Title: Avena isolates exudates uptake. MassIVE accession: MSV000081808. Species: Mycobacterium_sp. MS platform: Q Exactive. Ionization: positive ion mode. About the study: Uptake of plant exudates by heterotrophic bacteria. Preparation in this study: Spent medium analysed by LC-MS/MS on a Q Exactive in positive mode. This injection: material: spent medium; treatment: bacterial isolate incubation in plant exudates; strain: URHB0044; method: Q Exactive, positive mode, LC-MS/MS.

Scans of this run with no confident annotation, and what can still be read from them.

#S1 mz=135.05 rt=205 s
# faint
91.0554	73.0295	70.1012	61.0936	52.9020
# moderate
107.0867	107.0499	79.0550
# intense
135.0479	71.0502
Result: Low-mass fragments fit 71.0502 C4H7O+.

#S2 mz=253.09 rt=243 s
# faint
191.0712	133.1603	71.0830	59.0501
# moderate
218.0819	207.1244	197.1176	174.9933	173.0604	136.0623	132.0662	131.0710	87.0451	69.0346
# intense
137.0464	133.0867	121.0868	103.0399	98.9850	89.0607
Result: Low-mass fragments fit 132.0662 C5H10NO3+, 121.0868 C5H13O3+, 103.0399 C4H7O3+, 89.0607 C4H9O2+, 87.0451 C4H7O2+, 69.0346 C4H5O+. Often a marker: 89.0607 (polyethylene glycol unit); isomers are possible.

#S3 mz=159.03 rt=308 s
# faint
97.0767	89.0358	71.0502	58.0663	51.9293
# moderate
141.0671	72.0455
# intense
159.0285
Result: Low-mass fragments fit 71.0502 C4H7O+.

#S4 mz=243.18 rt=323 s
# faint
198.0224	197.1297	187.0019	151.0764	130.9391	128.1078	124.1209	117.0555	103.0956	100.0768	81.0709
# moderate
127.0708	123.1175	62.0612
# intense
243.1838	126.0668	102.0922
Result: Low-mass fragments fit 123.1175 C9H15+, 102.0922 C5H12NO+, 81.0709 C6H9+.

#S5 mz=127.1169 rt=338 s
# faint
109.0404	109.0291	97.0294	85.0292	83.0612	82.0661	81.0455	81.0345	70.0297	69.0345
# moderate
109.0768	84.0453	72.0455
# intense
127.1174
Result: Unassigned.

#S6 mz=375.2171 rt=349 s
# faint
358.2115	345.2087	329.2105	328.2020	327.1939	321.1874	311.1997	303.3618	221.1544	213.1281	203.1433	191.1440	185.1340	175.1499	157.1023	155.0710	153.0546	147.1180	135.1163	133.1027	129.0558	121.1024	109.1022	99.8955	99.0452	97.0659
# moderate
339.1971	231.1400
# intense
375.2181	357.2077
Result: Low-mass fragments fit 155.0710 C8H11O3+, 147.1180 C11H15+, 129.0558 C6H9O3+, 121.1024 C9H13+, 99.0452 C5H7O2+, 97.0659 C6H9O+.

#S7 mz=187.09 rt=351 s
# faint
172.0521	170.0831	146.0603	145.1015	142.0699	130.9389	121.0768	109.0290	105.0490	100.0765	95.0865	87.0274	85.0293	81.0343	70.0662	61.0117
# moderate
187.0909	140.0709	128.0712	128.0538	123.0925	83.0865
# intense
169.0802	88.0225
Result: Low-mass fragments fit 123.0925 C7H11N2+, 83.0865 C6H11+.

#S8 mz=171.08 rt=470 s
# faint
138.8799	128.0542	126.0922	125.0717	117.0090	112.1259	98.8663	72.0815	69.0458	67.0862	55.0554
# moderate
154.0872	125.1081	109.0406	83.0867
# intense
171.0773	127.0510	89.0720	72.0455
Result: Low-mass fragments fit 83.0867 C6H11+.

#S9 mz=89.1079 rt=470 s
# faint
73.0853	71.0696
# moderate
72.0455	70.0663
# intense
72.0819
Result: Low-mass fragments fit 72.0819 C4H10N+.

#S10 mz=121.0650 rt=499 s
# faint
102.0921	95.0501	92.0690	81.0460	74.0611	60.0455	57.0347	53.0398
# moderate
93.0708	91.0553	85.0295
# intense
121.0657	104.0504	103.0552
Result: Low-mass fragments fit 103.0552 C8H7+, 95.0501 C6H7O+, 93.0708 C7H9+, 91.0553 C7H7+. Often a marker: 91.0553 (benzyl or tropylium); isomers are possible.

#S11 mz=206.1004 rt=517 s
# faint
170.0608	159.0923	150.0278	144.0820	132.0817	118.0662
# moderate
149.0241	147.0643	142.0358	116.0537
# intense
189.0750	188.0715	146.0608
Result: [M+H]+ of C11H12N2O2, probably Tryptophan, NC(Cc1c[nH]c2ccccc12)C(=O)O. Likely class: Indoles and derivatives. What was isolated is the M+1 isotope of that ion. Confidence 0.72.

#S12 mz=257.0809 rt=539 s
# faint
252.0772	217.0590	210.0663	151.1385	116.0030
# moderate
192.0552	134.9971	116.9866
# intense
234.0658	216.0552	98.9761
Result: Reads as metal adduct ion. Confidence 0.66.

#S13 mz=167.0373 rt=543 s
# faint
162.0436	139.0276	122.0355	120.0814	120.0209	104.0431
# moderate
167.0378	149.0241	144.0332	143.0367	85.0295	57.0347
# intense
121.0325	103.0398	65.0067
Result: Low-mass fragments fit 103.0398 C4H7O3+.

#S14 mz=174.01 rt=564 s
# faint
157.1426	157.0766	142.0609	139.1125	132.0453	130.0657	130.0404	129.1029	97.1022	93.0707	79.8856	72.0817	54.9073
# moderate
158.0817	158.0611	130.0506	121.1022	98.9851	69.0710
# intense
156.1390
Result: Not annotated.

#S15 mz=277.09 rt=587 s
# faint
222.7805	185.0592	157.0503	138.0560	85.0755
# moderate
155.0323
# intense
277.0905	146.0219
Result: Not annotated.

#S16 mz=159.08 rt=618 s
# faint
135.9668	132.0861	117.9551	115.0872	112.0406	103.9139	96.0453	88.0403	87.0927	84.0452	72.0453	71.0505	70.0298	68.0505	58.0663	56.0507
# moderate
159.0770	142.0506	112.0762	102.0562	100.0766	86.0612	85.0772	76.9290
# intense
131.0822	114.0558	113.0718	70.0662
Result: Unassigned.
